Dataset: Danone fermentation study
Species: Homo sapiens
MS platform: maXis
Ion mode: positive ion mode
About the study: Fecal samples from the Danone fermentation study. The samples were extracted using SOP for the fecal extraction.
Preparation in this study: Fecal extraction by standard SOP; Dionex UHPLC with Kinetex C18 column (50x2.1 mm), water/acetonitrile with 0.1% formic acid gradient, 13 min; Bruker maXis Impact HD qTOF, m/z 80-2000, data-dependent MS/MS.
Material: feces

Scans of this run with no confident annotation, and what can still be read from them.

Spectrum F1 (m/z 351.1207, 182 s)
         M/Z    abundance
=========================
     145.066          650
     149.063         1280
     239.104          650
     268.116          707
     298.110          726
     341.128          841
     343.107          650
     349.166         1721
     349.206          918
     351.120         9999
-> Tentative composition C19H20NaO5+.

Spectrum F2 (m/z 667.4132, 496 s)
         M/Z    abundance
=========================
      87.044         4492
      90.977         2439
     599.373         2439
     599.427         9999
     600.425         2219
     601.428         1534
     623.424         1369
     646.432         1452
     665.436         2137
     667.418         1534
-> Tentative composition C38H60NaO8+. A better scan would help confirm this. Estimated probability 0.80.
Assigned peaks: 87.044 = C4H7O2+; 623.424 = C37H60NaO6+ (loss of CO2); 667.418 = C38H60NaO8+ precursor

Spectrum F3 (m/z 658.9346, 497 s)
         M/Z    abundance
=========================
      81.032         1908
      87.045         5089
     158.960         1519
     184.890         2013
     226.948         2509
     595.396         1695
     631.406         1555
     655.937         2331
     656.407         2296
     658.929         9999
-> Fragments with one fitting formula: 87.045 C4H7O2+. No formula scored well. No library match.

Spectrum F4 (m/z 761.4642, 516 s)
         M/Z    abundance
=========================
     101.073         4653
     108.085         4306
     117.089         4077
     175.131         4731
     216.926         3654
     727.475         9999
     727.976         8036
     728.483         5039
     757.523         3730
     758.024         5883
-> Neutral losses: H2S to 727.475. No formula scored well. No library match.

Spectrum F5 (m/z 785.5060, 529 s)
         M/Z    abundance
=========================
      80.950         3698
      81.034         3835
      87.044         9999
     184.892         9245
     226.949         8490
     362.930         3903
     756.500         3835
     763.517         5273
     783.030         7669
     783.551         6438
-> Fragments with one fitting formula: 87.044 C4H7O2+, 81.034 C5H5O+. No formula scored well. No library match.

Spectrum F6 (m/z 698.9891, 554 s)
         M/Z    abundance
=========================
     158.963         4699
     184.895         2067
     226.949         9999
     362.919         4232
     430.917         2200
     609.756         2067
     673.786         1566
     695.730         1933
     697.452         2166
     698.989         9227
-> Reads as inorganic or metal-containing ion. Estimated probability 0.65.

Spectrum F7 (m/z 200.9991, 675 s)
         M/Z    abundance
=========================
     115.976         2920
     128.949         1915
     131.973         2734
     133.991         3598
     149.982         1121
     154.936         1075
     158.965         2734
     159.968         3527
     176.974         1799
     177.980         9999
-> Reads as inorganic or metal-containing ion. Estimated probability 0.65.

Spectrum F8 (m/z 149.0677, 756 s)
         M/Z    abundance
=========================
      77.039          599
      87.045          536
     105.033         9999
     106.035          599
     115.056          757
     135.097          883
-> Fragments with one fitting formula: 87.045 C4H7O2+. No formula scored well. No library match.
